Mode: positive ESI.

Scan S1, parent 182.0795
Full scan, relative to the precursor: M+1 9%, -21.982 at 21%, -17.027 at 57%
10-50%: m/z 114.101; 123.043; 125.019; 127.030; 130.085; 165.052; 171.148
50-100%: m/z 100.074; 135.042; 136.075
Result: Ion formula C9H12NO3+; adduct and structure open. Observed at 6.9 min. CE 12.1.

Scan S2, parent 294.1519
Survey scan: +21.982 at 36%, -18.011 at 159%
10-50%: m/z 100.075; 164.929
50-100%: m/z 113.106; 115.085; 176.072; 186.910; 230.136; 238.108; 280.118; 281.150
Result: Ion formula C12H24NO7+; adduct and structure open. A better scan would help confirm this. Observed at 7.0 min. CE 21.

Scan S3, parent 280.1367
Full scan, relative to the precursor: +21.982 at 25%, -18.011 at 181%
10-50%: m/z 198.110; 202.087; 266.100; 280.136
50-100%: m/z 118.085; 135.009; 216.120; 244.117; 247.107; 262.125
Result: C11H22NO7+; most likely C11H21NO7 as [M+H]+. No structure assigned. Observed at 7.3 min. CE 20.

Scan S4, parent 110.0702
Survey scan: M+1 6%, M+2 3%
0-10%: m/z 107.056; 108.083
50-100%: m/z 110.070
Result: Ion formula C5H8N3+; adduct and structure open. Possibly formed in the source. Observed at 7.5 min. CE 6.

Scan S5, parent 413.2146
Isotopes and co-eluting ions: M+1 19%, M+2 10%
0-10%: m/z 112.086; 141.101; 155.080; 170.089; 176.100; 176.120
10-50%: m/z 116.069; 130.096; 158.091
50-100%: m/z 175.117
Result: Small ions: 158.091 C6H12N3O2+, 130.096 C5H12N3O+, 116.069 C5H10NO2+. Observed at 7.5 min. CE 31.

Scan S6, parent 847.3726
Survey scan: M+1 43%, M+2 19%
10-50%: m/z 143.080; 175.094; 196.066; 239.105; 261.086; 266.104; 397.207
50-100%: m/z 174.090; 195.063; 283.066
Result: Small ions: 143.080 C6H11N2O2+. Observed at 7.8 min. CE 65.

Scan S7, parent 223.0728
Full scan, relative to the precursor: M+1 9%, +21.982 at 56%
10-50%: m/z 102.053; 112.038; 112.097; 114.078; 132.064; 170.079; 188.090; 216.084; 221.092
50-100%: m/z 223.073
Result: Possibly a dimer of the ion at 112.038. Small ions: 132.064 C5H10NO3+, 102.053 C4H8NO2+. Observed at 7.9 min. CE 15.

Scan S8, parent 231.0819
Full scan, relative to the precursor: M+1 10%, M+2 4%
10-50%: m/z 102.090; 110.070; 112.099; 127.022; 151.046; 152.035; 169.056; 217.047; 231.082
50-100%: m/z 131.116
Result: Unknown. Observed at 8.4 min. CE 16.

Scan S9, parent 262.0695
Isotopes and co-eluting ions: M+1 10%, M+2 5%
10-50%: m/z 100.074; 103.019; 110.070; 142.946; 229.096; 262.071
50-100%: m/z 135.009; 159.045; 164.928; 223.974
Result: Small ions: 110.070 C5H8N3+. Often a marker: 110.070 (histidine immonium); isomers are possible. Observed at 9.2 min. CE 18.5.

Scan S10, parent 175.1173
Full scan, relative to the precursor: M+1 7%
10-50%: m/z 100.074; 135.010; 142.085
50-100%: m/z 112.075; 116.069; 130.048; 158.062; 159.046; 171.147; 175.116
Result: Best ion formula, uncertain: C6H15N4O2+. A better scan would help confirm this. Observed at 9.3 min. CE 12.

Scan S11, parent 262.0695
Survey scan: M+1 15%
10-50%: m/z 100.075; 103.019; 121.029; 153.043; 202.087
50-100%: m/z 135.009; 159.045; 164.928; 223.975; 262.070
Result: Unassigned. Observed at 9.8 min. CE 18.5.

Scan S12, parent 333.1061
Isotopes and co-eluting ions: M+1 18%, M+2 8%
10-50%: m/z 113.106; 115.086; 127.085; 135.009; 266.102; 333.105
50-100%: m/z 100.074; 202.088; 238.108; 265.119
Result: Small ions: 115.086 C5H11N2O+, 113.106 C6H13N2+. Observed at 9.8 min. CE 24.

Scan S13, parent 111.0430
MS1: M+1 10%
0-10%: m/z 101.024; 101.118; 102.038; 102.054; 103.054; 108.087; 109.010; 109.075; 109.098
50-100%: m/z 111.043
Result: Best ion formula, uncertain: C6H7O2+. Possibly formed in the source. Observed at 9.9 min. CE 6.

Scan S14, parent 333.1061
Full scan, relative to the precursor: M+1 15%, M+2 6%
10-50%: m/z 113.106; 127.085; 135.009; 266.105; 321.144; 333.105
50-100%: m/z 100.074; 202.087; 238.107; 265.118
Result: Small ions: 113.106 C6H13N2+. Observed at 11.2 min. CE 24.

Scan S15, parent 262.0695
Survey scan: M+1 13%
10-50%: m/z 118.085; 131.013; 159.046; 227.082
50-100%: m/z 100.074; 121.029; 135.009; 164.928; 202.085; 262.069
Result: Small ions: 118.085 C5H12NO2+. Observed at 11.5 min. CE 18.5.

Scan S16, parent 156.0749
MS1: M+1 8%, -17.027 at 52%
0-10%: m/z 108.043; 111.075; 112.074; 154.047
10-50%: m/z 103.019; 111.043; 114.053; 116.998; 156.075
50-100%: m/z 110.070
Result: [M+H]+ of C6H9N3O2, probably histidine, NC(Cc1c[nH]cn1)C(=O)O. Class: Carboxylic acids and derivatives. Observed at 11.6 min. CE 10.
Peaks:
- 156.075 C6H10N3O2+ (precursor)
- 114.053 C5H8NO2+
- 110.070 C5H8N3+ histidine immonium
Candidates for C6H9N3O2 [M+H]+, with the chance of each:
- histidine, NC(Cc1c[nH]cn1)C(=O)O 0.89
- none of these 0.11

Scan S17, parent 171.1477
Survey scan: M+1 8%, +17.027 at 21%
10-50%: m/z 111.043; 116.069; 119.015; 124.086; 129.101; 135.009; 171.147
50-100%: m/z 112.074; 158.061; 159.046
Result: Best ion formula, uncertain: C9H19N2O+. The call may need more than this one scan. Some main peaks are unassigned, so the spectrum may be mixed. Observed at 11.8 min. CE 11.

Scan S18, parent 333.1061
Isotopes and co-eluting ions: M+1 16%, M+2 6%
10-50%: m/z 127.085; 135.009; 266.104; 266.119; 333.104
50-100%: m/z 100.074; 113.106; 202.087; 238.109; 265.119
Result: Small ions: 113.106 C6H13N2+. Observed at 12.4 min. CE 24.

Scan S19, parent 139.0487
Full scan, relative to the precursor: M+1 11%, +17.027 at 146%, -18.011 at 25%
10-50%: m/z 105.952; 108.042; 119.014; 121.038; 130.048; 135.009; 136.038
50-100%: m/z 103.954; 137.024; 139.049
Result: Best ion formula, uncertain: C6H7N2O2+. Some main peaks are unassigned, so the spectrum may be mixed. Observed at 13.0 min. CE 9.

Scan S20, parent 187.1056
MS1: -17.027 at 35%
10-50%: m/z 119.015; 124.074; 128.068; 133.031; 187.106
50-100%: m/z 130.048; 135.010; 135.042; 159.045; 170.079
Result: Neutral losses: NH3 to 170.079. Small ions: 130.048 C5H8NO3+. Observed at 13.8 min. CE 12.5.

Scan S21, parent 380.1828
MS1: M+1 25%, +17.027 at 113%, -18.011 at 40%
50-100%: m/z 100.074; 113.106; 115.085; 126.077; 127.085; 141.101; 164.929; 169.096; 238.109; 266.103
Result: Small ions: 115.085 C5H11N2O+, 113.106 C6H13N2+. Observed at 13.9 min. CE 28.

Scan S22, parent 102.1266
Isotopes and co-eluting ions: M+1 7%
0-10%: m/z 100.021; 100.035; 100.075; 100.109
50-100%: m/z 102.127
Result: Best ion formula, uncertain: C6H16N+. Possibly formed in the source. Observed at 14.0 min. CE 6.

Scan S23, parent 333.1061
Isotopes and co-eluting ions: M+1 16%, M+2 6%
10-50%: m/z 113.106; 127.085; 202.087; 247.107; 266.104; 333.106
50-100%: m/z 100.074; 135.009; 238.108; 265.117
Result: Neutral losses: C3H2O3 to 247.107. Small ions: 113.106 C6H13N2+. Observed at 14.0 min. CE 24.

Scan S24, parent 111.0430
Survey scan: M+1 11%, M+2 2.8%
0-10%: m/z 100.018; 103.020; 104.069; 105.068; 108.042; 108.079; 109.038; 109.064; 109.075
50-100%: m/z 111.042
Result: Best ion formula, uncertain: C6H7O2+. Possibly formed in the source. Observed at 14.3 min. CE 6.

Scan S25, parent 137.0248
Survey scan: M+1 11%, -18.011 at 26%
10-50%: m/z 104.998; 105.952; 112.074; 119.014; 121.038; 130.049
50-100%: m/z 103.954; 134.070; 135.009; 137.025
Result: Neutral losses: H2O to 119.014, CH4O to 104.998. Observed at 16.1 min. CE 8.5.

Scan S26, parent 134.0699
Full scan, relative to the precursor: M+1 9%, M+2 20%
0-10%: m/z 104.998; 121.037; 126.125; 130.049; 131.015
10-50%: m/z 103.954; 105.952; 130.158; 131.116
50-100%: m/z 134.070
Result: No confident match or formula. Observed at 17.1 min. CE 8.

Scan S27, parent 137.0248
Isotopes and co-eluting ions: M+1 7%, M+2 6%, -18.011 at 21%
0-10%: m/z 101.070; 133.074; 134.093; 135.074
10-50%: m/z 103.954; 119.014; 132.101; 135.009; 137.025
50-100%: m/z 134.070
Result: Neutral losses: H2O to 119.014. Observed at 19.1 min. CE 8.5.

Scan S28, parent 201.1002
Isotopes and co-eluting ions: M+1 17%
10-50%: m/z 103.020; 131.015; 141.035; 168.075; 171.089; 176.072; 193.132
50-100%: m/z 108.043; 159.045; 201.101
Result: Best ion formula, uncertain: C12H13N2O+. The call may need more than this one scan. Some main peaks are unassigned, so the spectrum may be mixed. Observed at 19.9 min. CE 14.

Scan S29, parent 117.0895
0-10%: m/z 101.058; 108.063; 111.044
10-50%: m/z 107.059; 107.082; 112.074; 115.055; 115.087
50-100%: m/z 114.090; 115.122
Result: No confident match or formula. Observed at 21.5 min. CE 6.9.

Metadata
Organism or sample type: Homo sapiens
Acquired on: Agilent 6550 QTOF
Method: HILIC positive mode
Material: follicular fluid
Clinical group: unexplained infertility
Sample: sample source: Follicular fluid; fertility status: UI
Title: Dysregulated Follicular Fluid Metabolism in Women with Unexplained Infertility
